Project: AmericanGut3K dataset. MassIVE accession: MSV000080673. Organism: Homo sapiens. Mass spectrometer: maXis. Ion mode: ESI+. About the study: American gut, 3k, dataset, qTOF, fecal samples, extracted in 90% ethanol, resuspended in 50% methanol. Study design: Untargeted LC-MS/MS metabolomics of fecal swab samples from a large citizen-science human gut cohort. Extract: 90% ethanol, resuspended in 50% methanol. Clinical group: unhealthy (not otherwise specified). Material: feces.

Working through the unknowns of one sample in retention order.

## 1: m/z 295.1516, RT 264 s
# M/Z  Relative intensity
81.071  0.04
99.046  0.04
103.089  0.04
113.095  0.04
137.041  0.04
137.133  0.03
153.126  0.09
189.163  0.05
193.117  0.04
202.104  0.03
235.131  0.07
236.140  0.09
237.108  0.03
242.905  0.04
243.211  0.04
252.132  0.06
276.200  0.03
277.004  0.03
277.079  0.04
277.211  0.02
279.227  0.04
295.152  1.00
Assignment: Ion formula probably C14H24NaO5+.

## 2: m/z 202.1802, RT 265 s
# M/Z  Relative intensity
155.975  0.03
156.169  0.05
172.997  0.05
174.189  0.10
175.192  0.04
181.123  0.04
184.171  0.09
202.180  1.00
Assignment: The ion is C11H24NO2+. This scan alone may not settle the call.

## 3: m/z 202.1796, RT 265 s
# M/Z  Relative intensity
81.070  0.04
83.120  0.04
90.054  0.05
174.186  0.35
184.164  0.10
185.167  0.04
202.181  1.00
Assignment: C11H24NO2+; most likely C11H23NO2 as [M+H]+. No structure assigned. This scan alone may not settle the call. Confidence 0.87.
Structure candidates for C11H23NO2 [M+H]+, most likely first: CCCCCCCCN(C=O)CCO (in silico): 0.14 | other: 0.86
Annotated peaks: 81.070 C6H9+ | 90.054 C3H8NO2+ | 174.186 C10H24NO+ loss of CO | 202.181 precursor
